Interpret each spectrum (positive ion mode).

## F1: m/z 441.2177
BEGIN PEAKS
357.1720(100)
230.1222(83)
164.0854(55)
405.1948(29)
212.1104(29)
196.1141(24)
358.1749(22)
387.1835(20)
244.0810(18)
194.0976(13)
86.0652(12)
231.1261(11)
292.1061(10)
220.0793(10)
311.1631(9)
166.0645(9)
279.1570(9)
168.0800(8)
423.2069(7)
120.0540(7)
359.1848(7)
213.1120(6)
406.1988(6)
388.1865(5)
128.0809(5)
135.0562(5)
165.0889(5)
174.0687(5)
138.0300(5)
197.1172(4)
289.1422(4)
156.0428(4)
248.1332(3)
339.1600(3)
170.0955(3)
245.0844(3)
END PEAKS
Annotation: Losses from the precursor: 2 H2O to 405.1948, 3 H2O to 387.1835. Candidate ion formulas, none certain: C20H33N4O5S+, score 0.27. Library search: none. Elutes at 2.7 min.

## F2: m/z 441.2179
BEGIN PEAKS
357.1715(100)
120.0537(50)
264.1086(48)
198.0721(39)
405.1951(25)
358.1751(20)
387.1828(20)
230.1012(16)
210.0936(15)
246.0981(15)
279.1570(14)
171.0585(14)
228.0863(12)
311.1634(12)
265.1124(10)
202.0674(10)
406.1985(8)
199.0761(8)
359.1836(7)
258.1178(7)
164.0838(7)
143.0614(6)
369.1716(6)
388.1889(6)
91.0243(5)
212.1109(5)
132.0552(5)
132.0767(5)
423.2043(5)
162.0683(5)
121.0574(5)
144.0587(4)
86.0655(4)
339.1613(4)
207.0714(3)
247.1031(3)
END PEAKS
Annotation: Losses from the precursor: 2 H2O to 405.1951. Fragments with one fitting formula: 132.0552 C7H6N3+. No formula scored well. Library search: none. Elutes at 2.8 min.

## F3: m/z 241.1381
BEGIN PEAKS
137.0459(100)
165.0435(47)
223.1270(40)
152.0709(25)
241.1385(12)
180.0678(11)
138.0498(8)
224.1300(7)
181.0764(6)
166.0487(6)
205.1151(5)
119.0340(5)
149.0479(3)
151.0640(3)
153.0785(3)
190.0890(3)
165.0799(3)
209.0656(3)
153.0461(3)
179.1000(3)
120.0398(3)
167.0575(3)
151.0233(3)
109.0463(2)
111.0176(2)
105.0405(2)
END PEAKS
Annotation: Losses from the precursor: H2O to 223.1270. No formula scored well. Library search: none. Elutes at 3.4 min.

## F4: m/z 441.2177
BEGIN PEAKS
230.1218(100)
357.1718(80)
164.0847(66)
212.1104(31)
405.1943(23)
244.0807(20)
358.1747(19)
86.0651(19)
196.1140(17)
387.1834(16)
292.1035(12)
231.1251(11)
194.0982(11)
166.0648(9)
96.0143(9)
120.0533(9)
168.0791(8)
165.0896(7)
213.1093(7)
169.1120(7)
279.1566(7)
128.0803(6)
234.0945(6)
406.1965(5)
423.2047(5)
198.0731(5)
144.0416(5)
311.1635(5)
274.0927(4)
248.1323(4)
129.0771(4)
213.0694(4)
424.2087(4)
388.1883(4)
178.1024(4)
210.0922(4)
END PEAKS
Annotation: Losses from the precursor: 2 H2O to 405.1943, 3 H2O to 387.1834. No formula scored well. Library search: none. Elutes at 2.7 min.

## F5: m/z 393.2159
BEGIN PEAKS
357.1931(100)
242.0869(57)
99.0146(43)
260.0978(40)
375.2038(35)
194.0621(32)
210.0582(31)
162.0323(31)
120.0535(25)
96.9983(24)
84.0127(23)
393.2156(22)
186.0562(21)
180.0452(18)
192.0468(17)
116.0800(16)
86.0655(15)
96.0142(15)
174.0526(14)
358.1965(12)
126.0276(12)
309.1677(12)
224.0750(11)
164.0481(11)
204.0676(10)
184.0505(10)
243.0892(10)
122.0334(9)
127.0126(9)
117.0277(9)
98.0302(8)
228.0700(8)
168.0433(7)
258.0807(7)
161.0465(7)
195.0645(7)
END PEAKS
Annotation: Losses from the precursor: H2O to 375.2038, 2 H2O to 357.1931. No formula scored well. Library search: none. Elutes at 3.2 min.

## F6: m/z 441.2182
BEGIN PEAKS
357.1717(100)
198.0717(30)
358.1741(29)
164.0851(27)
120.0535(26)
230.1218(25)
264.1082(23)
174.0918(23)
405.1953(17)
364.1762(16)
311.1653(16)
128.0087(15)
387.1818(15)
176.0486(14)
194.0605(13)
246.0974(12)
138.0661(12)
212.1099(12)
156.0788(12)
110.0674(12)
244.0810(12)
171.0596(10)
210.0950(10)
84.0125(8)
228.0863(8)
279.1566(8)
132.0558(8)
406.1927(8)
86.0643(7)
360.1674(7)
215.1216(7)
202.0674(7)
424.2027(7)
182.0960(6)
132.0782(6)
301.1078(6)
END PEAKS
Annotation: Losses from the precursor: 2 H2O to 405.1953. Fragments with one fitting formula: 138.0661 C6H8N3O+. No formula scored well. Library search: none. Elutes at 2.6 min.

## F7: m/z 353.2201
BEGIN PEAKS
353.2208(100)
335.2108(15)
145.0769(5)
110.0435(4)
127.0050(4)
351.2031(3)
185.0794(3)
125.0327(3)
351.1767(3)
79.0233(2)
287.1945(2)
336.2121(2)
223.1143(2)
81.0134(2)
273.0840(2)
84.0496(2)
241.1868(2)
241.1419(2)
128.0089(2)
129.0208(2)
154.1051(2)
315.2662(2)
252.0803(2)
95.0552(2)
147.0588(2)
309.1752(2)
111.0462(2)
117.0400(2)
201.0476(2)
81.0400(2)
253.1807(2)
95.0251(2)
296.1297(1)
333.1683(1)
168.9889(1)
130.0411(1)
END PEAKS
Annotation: Ion formula probably C20H30N2NaO2+. A better scan would help confirm this. Elutes at 4.1 min.

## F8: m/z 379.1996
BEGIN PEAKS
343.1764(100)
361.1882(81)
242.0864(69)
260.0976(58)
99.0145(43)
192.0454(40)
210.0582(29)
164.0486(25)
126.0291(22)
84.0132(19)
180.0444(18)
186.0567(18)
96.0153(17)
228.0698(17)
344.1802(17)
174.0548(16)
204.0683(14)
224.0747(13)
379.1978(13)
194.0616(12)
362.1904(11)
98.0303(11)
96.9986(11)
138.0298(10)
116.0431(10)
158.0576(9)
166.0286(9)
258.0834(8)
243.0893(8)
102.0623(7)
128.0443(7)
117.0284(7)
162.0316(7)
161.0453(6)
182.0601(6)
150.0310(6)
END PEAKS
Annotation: Losses from the precursor: H2O to 361.1882, 2 H2O to 343.1764. No formula scored well. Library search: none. Elutes at 2.8 min.

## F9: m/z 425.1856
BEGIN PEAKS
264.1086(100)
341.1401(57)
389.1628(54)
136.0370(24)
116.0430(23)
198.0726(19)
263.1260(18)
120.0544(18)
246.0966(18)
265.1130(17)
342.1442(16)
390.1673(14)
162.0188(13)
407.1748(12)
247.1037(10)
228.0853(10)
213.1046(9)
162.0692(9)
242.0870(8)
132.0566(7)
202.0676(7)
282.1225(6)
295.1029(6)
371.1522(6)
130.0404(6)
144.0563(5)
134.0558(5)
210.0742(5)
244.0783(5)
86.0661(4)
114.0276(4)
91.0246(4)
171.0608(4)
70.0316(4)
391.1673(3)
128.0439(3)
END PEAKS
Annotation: Losses from the precursor: H2O to 407.1748, 2 H2O to 389.1628. No formula scored well. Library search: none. Elutes at 2.5 min.

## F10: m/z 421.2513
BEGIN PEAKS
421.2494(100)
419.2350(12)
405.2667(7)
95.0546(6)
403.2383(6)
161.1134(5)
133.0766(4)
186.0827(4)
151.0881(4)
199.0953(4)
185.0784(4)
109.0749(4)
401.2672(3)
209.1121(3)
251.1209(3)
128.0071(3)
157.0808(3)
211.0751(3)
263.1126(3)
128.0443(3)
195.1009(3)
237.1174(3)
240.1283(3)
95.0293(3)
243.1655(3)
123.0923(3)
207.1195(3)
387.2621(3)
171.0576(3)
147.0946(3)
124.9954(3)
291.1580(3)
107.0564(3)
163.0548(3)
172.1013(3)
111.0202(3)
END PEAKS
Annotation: Losses from the precursor: H2O to 403.2383, H2S to 387.2621. Fragments with one fitting formula: 123.0923 C7H11N2+. No formula scored well. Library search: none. Elutes at 3.9 min.

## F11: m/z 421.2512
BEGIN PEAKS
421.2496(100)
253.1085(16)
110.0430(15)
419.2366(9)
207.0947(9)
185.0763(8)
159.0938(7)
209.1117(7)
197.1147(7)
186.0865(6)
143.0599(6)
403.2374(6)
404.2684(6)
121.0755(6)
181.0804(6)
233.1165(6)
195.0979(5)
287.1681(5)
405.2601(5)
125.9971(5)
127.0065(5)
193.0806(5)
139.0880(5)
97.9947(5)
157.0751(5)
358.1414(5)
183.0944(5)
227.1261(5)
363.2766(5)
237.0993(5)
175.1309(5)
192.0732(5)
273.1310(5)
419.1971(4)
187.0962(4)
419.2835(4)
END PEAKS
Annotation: Fragments with one fitting formula: 157.0751 C10H9N2+, 143.0599 C9H7N2+, 121.0755 C7H9N2+. No formula scored well. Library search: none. Elutes at 4.0 min.

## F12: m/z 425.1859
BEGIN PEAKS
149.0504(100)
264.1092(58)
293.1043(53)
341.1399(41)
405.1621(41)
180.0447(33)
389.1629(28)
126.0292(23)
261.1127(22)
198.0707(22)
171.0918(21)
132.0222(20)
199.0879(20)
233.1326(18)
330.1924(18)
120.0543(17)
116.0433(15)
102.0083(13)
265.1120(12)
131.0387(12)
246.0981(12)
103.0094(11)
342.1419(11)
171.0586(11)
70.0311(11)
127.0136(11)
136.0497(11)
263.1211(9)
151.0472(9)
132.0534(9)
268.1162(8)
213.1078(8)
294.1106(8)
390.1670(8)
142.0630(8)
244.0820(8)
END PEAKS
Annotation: Losses from the precursor: 2 H2O to 389.1629. Fragments with one fitting formula: 171.0918 C11H11N2+, 136.0497 C6H6N3O+. No formula scored well. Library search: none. Elutes at 2.6 min.

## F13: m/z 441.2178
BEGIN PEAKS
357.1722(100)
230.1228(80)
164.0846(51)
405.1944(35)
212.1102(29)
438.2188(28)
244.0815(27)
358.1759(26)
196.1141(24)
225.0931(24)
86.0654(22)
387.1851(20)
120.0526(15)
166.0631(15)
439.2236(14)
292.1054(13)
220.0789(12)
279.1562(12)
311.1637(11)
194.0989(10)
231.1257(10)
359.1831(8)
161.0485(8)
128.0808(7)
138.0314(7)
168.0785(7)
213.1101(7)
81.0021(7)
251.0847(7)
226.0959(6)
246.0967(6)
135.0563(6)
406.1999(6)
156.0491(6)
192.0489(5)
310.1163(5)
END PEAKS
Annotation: Losses from the precursor: 2 H2O to 405.1944, 3 H2O to 387.1851. No formula scored well. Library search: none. Elutes at 2.8 min.

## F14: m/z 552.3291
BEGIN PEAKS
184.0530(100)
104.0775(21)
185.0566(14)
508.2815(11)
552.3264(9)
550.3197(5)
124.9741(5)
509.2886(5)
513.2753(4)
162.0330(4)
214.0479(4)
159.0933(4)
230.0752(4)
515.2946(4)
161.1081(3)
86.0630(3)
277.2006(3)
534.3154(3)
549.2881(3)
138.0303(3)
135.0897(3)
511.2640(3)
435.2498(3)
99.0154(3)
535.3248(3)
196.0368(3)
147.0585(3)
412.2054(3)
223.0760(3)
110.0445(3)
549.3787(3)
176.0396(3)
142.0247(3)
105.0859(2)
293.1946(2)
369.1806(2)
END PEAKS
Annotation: Candidate ion formulas, none certain: C26H51NO9P+, score 0.63. Top candidate: [M+H]+ of C26H50NO9P. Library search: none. Elutes at 3.9 min.

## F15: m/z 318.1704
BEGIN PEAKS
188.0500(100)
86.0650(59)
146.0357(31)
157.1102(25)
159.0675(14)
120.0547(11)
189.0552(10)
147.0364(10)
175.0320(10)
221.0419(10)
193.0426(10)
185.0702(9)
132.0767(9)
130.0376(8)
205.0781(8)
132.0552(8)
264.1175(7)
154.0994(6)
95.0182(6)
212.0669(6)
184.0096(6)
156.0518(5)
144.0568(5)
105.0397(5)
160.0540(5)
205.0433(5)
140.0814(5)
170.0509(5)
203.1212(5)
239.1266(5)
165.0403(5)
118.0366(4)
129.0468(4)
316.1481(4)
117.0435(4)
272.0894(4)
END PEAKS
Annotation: Ion formula probably C18H24NO4+. A better scan would help confirm this. Much of the strong signal is not assigned to this ion. Elutes at 2.8 min.

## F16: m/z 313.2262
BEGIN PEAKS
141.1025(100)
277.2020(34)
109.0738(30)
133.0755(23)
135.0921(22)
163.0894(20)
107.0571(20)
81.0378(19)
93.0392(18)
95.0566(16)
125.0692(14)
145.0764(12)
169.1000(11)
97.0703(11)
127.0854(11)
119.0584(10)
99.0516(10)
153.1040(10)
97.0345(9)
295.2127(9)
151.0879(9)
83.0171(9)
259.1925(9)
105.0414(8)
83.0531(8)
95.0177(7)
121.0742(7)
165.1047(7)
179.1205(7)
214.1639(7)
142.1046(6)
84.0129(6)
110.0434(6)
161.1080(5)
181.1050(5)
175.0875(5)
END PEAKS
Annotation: Fragments with one fitting formula: 145.0764 C9H9N2+, 141.1025 C7H13N2O+, 135.0921 C8H11N2+, 133.0755 C8H9N2+. No formula scored well. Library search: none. Elutes at 4.1 min.

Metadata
Organism or sample type: Amanita muscaria subsp. flavivolvata
MS platform: impact HD
Run details: extract: methanol; material: mushroom fruiting body tissue; setting: wild collected, mushroom festival, rural
Title: Mount Pisgah Mushrooms 2019 Samples
Tags: Mushrooms, Mount Pisgah
MassIVE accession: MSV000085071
